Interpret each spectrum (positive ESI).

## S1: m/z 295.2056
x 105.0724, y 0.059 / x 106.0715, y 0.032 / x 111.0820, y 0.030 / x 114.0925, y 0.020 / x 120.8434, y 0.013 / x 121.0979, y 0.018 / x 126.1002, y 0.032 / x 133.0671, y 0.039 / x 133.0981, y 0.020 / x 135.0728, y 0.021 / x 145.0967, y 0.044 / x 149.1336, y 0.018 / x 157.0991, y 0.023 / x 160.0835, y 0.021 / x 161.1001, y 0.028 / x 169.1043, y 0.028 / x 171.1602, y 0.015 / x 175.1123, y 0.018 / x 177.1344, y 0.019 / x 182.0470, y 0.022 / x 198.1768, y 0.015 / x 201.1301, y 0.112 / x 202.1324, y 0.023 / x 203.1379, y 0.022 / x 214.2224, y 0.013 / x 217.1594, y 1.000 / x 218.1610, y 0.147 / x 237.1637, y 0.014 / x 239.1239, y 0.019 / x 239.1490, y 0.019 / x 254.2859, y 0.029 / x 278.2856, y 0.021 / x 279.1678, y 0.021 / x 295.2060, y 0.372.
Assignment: Formula candidates: C21H27O+ (22% of fragment height). Losses from the precursor: C6H6 to 217.1594. Retention time: 7.6 min.

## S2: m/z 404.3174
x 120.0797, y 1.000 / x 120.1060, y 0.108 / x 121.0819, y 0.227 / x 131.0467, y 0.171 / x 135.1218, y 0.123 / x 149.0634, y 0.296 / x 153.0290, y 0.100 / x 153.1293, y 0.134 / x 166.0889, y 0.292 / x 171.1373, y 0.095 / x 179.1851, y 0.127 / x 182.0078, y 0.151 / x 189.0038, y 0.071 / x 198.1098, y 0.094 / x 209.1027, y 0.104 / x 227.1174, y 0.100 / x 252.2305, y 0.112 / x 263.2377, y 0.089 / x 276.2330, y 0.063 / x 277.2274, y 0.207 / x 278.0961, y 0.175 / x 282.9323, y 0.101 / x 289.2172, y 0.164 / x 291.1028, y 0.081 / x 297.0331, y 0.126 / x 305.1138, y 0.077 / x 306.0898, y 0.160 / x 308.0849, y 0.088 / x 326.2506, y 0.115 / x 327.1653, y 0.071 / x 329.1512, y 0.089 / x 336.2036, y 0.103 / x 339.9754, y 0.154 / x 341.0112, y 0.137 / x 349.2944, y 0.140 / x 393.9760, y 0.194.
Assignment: [M+H]+ of C25H41NO3; probably Phe-C16:0, CCCCCCCCCCCCCCCC(=O)NC(Cc1ccccc1)C(=O)O or a near isomer. Some main peaks are unassigned, so the spectrum may be mixed. Retention time: 7.7 min.

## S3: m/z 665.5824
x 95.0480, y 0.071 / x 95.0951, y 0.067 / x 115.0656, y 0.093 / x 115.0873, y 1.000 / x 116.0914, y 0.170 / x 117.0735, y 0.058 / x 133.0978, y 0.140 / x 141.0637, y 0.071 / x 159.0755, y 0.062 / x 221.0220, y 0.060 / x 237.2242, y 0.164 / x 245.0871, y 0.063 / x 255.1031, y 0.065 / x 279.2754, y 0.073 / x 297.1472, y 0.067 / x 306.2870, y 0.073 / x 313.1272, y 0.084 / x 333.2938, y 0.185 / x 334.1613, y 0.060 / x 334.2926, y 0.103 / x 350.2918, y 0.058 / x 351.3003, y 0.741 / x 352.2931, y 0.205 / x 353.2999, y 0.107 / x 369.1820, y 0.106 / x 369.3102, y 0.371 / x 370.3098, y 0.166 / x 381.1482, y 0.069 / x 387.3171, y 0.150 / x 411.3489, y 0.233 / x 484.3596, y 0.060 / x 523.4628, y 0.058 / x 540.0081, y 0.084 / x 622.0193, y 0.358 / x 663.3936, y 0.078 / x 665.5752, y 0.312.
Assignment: C40H77N2O5+; most likely C40H76N2O5 as [M+H]+. No structure assigned. (p = 0.75). Retention time: 7.7 min.
Peaks: 665.5752 C40H77N2O5+ (precursor) | 411.3489 C25H47O4+ | 369.3102 C21H41N2O3+ | 351.3003 C21H39N2O2+ | 350.2918 C18H40NO5+ | 334.2926 C18H40NO4+ | 159.0755 C6H11N2O3+ | 133.0978 C5H13N2O2+ | 115.0873 C5H11N2O+ | 95.0480 C6H7O+
Candidates for C40H76N2O5 [M+H]+, with the chance of each: CCCCCCCCCCCCCC(CC(=O)NC(CCCN)C(=O)O)OC(=O)CCCCCCCCCC1CC1CCCCCC, p=19% | CCCCCCCCCC=CCCCCCCCC(=O)OC(CCCCCCCC)CCCCCCC(=O)NC(CCCN)C(=O)O, p=11% | other, p=70%

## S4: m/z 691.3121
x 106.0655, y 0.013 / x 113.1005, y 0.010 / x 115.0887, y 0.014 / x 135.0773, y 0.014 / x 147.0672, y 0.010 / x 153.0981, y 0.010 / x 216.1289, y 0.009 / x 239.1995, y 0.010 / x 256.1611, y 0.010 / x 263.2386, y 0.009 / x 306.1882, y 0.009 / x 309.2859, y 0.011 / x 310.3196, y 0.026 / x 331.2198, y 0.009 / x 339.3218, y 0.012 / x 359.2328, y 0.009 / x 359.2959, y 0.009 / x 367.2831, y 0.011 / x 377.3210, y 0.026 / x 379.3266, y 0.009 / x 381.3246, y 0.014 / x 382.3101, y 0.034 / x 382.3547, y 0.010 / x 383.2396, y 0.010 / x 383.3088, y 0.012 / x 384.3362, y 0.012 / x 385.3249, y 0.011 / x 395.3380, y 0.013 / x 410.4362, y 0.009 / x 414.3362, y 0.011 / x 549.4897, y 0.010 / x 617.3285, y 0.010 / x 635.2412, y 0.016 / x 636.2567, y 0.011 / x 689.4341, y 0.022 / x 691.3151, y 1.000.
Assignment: Low-mass fragments fit 106.0655 C7H8N+. Retention time: 7.8 min.

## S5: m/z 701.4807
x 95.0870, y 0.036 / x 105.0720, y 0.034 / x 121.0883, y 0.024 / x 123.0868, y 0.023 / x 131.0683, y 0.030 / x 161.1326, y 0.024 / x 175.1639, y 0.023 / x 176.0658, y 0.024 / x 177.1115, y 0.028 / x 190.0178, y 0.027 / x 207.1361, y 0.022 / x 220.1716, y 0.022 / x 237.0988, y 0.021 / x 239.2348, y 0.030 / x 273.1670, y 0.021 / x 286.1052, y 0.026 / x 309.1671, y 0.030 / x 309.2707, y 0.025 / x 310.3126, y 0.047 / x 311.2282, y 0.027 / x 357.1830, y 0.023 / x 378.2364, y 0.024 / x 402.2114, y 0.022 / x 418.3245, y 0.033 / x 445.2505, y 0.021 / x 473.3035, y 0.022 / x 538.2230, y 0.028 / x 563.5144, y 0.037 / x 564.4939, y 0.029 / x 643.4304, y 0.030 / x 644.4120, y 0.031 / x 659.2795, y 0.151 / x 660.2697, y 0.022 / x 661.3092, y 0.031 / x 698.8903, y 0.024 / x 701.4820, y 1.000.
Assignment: Low-mass fragments fit 161.1326 C12H17+. Retention time: 7.8 min.

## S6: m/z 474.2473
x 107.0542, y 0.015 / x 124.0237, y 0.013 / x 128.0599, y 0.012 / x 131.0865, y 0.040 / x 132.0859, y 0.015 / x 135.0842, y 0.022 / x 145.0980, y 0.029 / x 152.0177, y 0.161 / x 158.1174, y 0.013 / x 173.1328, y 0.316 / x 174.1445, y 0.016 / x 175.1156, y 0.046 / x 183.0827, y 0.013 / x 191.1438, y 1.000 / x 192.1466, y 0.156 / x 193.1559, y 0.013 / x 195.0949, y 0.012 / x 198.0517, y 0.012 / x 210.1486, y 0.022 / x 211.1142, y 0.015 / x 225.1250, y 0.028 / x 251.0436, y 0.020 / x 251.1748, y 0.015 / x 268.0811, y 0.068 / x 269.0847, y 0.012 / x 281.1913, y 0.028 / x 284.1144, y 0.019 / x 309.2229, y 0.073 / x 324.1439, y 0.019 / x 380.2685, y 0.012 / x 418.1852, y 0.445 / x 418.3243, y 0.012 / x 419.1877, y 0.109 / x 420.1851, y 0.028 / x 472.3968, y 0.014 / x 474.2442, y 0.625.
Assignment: Losses from the precursor: C4H8 to 418.1852. Low-mass fragments fit 173.1328 C13H17+. Retention time: 8.0 min.

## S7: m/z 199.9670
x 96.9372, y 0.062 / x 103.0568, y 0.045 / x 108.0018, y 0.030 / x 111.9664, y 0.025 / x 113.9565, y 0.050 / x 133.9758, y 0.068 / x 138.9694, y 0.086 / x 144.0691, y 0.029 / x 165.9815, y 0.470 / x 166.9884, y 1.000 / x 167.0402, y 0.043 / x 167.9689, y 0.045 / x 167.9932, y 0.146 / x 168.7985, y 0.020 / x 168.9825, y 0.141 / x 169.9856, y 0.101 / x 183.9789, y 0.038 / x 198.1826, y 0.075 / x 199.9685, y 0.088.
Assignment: Composition C7H6NS3+; not identified further. A better scan would help confirm this. Some main peaks are unassigned, so the spectrum may be mixed. Retention time: 8.1 min.

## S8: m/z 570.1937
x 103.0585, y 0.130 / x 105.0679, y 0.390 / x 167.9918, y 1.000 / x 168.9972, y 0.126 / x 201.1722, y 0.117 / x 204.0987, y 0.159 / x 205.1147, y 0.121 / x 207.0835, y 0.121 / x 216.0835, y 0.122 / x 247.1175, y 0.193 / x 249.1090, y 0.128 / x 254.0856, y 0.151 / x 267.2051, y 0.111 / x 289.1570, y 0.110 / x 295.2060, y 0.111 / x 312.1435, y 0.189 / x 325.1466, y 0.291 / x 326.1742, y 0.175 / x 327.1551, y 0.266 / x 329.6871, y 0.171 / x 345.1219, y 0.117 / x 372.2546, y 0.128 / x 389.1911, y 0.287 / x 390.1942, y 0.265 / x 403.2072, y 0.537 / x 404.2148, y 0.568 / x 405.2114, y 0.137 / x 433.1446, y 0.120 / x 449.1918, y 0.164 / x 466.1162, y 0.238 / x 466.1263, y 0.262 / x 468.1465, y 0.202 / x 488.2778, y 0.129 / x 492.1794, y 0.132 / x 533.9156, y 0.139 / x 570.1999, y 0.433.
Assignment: Formula candidates: C27H33NNaO11+ (87% of fragment height). Retention time: 8.1 min.

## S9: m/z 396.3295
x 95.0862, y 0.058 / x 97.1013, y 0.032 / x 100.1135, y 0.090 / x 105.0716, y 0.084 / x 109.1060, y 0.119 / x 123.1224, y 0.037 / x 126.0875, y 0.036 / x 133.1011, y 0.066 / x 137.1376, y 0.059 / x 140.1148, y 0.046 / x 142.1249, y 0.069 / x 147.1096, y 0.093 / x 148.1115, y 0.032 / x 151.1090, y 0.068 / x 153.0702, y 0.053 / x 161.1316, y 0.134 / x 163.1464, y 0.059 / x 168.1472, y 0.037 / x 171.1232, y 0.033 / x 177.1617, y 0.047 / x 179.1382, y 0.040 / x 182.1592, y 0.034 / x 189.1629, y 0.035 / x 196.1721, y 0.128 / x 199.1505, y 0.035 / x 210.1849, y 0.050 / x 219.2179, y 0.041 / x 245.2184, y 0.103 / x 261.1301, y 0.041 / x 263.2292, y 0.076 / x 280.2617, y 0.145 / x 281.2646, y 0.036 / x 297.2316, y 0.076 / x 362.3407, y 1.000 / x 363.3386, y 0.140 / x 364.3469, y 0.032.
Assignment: Formula candidates: C24H46NOS+ (46% of fragment height). Losses from the precursor: H2S to 362.3407. Low-mass fragments fit 133.1011 C10H13+, 95.0862 C7H11+. Retention time: 8.2 min.

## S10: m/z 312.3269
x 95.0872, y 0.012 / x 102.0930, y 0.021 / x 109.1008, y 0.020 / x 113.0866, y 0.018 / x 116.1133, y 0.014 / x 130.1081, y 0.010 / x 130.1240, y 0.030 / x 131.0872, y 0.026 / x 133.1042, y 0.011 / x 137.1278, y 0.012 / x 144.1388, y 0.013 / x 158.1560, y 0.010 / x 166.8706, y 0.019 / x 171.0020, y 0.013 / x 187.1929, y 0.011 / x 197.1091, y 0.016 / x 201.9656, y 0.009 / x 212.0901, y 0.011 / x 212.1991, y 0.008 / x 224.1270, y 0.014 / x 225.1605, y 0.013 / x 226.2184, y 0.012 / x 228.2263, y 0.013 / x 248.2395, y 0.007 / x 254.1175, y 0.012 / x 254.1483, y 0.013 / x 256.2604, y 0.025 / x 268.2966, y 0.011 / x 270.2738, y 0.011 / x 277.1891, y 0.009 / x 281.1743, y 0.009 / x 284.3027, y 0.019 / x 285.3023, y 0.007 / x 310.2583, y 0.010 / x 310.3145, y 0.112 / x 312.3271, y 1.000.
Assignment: Composition C20H42NO+; not identified further. A better scan would help confirm this. Retention time: 8.2 min.

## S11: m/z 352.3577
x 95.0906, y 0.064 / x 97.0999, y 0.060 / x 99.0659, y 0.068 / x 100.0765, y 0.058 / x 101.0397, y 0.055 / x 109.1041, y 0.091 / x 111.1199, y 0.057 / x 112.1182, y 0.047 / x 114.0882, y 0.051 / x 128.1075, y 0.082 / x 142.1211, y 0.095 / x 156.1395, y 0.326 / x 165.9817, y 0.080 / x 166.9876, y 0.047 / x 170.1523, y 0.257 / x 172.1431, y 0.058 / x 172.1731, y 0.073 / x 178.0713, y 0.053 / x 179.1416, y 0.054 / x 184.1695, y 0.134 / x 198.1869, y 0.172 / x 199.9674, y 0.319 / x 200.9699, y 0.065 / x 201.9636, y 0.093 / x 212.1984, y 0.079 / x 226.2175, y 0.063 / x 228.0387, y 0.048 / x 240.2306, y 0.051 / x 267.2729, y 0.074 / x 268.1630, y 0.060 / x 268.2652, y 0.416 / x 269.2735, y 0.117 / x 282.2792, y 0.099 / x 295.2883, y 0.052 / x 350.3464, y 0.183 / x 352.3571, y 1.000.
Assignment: Tentative composition C23H46NO+. A better scan would help confirm this. Retention time: 8.4 min.

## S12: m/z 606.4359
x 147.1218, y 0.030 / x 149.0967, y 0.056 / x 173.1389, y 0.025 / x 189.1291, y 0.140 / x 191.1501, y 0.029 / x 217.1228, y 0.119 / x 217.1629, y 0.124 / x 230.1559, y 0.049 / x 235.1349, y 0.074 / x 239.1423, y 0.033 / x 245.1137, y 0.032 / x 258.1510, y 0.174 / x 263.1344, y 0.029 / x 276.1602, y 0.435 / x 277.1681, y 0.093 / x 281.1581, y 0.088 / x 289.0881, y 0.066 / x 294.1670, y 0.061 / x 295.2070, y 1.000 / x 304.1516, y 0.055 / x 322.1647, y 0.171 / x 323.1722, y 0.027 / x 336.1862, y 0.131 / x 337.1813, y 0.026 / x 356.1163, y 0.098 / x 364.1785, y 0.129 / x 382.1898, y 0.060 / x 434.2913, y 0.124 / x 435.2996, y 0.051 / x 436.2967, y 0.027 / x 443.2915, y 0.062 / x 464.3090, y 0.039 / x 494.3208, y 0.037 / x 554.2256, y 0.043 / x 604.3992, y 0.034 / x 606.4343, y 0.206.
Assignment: Formula candidates: C32H64NO7S+ (92% of fragment height). Retention time: 8.6 min.

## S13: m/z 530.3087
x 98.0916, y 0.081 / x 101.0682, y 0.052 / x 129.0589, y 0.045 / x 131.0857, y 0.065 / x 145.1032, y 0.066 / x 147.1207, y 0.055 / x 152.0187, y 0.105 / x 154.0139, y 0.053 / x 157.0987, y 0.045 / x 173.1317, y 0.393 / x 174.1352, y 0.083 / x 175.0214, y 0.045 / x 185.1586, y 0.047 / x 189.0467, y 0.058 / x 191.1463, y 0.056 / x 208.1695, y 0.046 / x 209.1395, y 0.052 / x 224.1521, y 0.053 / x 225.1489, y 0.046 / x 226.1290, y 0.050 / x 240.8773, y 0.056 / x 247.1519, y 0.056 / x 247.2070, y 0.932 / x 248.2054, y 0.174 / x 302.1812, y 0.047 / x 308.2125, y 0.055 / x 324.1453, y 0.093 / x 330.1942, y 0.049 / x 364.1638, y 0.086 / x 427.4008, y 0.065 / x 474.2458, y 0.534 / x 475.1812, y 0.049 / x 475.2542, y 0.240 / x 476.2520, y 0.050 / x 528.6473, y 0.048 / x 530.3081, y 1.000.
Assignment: Losses from the precursor: C4H8 to 474.2458. Low-mass fragments fit 154.0139 C6H4NO4+, 131.0857 C10H11+. Retention time: 8.7 min.

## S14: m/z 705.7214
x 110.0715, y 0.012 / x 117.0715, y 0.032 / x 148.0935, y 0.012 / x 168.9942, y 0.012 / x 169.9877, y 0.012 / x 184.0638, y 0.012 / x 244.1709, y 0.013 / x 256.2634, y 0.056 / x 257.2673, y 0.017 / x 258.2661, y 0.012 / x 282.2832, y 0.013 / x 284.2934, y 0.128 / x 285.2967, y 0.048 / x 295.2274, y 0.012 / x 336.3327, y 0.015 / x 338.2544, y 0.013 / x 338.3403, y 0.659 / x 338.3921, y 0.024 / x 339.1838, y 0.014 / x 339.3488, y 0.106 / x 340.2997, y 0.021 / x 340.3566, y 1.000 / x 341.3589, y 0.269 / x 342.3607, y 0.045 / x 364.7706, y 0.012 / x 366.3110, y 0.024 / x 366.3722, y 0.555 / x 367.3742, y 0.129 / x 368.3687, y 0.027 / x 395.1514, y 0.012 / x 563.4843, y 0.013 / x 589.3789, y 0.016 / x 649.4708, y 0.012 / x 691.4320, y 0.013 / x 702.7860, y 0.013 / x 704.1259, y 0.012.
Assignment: Tentative composition C46H93N2O2+. Likely class: Fatty Acyls. (p = 0.82). Retention time: 8.8 min.
Peaks: 366.3722 C24H48NO+ | 340.3566 C22H46NO+ | 338.3403 C22H44NO+ | 284.2934 C18H38NO+ | 256.2634 C16H34NO+
Candidates, with the chance of each: CCCCCCCCCCCCCCCCCCCCCC(=O)NC(C)[N+](C)(C)C(=O)CCCCCCCCCCCCCCCCCCC as [M]+ (in silico), p=12% | N-[1-(docosanoylamino)ethyl]docosanamide, CCCCCCCCCCCCCCCCCCCCCC(=O)NC(C)NC(=O)CCCCCCCCCCCCCCCCCCCCC as [M+H]+, p=10% | other, p=78%

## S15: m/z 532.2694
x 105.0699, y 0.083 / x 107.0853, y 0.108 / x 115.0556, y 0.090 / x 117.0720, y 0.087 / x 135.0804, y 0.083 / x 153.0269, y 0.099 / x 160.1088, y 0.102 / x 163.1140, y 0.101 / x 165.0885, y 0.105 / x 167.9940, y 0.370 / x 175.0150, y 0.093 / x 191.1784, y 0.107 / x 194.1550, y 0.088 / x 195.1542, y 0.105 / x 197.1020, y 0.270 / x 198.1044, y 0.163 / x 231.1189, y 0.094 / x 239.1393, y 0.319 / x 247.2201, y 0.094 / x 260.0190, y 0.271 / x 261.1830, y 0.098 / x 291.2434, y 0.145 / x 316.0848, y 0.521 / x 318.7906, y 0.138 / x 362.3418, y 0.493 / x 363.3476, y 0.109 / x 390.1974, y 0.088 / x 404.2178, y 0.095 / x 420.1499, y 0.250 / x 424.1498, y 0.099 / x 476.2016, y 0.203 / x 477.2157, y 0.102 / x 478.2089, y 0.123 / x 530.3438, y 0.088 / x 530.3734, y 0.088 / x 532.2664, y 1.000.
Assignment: Low-mass fragments fit 107.0853 C8H11+, 105.0699 C8H9+. Retention time: 9.0 min.

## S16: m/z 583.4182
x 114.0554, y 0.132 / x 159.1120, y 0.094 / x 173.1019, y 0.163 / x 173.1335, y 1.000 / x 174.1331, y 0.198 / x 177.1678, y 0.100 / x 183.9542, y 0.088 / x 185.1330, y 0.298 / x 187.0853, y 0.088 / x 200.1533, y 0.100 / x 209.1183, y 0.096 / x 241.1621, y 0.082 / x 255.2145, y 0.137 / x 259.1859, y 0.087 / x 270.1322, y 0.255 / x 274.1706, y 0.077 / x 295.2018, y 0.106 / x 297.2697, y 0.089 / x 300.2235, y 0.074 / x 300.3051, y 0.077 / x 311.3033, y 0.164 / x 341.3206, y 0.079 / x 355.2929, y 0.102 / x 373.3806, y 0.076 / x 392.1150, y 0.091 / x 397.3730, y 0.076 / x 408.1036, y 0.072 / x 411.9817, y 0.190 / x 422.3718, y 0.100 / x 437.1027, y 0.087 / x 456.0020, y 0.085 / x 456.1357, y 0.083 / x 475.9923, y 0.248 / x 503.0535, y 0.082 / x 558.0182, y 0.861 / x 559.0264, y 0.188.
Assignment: Low-mass fragments fit 173.1019 C6H13N4O2+, 114.0554 C5H8NO2+. Retention time: 9.1 min.

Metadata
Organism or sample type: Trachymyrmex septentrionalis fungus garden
MS platform: maXis
Preparation in this study: Fungus gardens extracted with dichloromethane:methanol 2:1; UltiMate 3000 UPLC, Kinetex C18 1.7 um 50x2.1 mm column, maXis Q-TOF, ESI positive.
This injection: method: reverse phase C18, ESI positive, maXis Q-TOF; extract: dichloromethane-methanol 2:1; material: fungus garden; latitude and longitude as deposited: 34.68 N, 78.60 W
Data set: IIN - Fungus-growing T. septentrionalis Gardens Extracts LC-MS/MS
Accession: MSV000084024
